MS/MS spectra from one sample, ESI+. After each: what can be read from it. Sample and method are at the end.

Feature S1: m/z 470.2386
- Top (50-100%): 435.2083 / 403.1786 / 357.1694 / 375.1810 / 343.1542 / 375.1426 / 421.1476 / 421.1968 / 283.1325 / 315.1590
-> Likely formula C23H32O9 ([M+NH4]+, ion C23H36NO9+). Elutes at 7.6 min.

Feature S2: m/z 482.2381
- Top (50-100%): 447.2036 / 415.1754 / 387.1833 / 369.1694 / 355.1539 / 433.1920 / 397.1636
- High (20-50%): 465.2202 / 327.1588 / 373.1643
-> The ion is C24H36NO9+. Elutes at 7.8 min.

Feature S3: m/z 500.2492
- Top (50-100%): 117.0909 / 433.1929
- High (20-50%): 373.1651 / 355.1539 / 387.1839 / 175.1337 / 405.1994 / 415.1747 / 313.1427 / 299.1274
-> Best ion formula, uncertain: C24H38NO10+. A better scan would help confirm this. Elutes at 7.8 min.

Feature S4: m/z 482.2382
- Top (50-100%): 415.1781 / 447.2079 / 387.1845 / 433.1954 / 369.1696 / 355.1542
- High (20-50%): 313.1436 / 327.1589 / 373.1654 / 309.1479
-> The ion is C24H36NO9+. Elutes at 7.6 min.

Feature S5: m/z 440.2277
- Top (50-100%): 405.1946 / 373.1649 [C21H25O6+] / 345.1702 [C20H25O5+] / 327.1588 [C20H23O4+] / 313.1431 [C19H21O4+] / 391.1808 / 285.1482 / 387.1805 [C22H27O6+] / 423.2112 / 331.1538 [C19H23O5+]
-> Likely formula C22H30O8 ([M+NH4]+, ion C22H34NO8+). Elutes at 7.6 min.

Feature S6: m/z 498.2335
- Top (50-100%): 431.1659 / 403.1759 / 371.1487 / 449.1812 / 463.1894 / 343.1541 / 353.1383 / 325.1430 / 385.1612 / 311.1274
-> The ion is C24H36NO10+. Elutes at 7.8 min.

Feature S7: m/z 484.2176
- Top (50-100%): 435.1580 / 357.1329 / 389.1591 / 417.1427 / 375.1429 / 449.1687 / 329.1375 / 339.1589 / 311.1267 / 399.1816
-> The ion is C23H34NO10+. A better scan would help confirm this. Elutes at 7.7 min.

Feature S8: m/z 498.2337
- Top (50-100%): 463.1947 [C24H31O9+] / 449.1817 [C23H29O9+] / 431.1670 / 403.1743 [C22H27O7+] / 385.1618 / 343.1540 / 371.1490 [C21H23O6+] / 297.1479 / 325.1435
- High (20-50%): 481.2100
-> Likely formula C24H32O10 ([M+NH4]+, ion C24H36NO10+). Elutes at 7.7 min.

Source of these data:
Source given for the study: environmental samples
MS platform: Q Exactive
Study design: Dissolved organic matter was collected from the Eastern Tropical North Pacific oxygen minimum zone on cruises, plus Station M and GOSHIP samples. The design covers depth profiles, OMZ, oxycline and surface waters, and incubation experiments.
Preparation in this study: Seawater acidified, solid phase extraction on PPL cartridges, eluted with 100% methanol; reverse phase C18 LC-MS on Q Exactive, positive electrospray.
Extract: solid phase extraction (PPL), methanol
Method: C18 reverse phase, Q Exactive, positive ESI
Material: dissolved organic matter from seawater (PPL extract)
Data set: Lab ETNP 2017 and 2018
